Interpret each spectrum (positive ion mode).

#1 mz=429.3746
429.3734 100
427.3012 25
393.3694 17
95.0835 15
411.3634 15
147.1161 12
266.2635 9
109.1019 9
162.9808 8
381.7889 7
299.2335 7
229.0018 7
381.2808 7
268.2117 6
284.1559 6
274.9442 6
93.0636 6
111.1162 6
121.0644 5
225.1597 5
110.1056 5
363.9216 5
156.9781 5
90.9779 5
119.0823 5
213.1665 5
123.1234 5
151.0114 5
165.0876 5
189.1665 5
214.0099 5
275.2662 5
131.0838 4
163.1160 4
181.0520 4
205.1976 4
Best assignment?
Best ion formula, uncertain: C29H49O2+. This scan alone may not settle the call. Observed at 11.8 min.

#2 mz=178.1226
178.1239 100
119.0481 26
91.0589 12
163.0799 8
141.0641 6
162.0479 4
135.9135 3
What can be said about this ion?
Best ion formula, uncertain: C11H16NO+. Observed at 11.8 min.

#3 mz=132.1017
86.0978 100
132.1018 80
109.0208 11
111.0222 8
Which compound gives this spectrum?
C6H14NO2+; most likely C6H13NO2 as [M+H]+. No structure assigned. Likely class: Carboxylic acids and derivatives. This scan alone may not settle the call. Observed at 11.8 min.
Fragment ions: 132.1018 precursor; 86.0978 C5H12N+ (CH2O2 lost)
Ranked candidates for C6H13NO2 [M+H]+: Leucine, CC(C)CC(N)C(=O)O (0.16); Isoleucine, CCC(C)C(N)C(=O)O (0.04); not listed (0.80)

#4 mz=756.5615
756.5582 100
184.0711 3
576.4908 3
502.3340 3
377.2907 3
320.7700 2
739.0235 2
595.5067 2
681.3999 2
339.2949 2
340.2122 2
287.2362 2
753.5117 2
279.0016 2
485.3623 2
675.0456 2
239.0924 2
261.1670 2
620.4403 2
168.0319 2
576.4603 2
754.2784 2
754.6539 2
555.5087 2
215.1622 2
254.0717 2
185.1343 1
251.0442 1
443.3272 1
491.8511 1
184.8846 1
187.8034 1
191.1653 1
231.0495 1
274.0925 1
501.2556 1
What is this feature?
Best ion formula, uncertain: C41H79N3O7P+. This scan alone may not settle the call. Observed at 11.9 min.

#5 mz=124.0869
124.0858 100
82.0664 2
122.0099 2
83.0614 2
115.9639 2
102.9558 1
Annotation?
Ion formula C6H10N3+; adduct and structure open. Observed at 12.0 min.

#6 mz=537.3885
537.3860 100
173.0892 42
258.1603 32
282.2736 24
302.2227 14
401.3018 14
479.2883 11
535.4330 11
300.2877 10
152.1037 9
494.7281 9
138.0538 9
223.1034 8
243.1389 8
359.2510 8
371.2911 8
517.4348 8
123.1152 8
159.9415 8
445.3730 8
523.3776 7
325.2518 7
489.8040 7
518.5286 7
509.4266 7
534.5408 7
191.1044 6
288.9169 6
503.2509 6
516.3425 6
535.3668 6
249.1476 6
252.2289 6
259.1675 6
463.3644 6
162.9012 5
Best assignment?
Best ion formula, uncertain: C33H54NaO4+. This ion alone may not settle the call. Observed at 12.0 min.

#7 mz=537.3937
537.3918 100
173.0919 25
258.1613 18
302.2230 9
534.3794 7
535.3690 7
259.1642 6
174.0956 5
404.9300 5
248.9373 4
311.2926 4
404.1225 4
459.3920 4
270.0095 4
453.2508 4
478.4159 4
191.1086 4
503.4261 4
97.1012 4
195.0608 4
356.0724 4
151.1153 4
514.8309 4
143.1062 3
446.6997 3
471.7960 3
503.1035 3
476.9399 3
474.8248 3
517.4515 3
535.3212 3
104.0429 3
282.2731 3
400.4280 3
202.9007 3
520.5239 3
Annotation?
Best ion formula, uncertain: C33H54NaO4+. This ion alone may not settle the call. Observed at 12.0 min.

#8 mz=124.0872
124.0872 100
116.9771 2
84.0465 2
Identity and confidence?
Best ion formula, uncertain: C6H10N3+. This scan alone may not settle the call. Observed at 12.1 min.

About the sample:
Source: Mus musculus
Acquired on: maXis
Time: 6 months
Antibiotics: none
Method: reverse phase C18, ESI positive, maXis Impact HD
Health: T1d, NASH driven HCC
Treatment: high-fat diet
Extract: ethanol-water (9:1)
Genotype: Pigr knockout
Material: feces
Strain: C57Bl/6
Project: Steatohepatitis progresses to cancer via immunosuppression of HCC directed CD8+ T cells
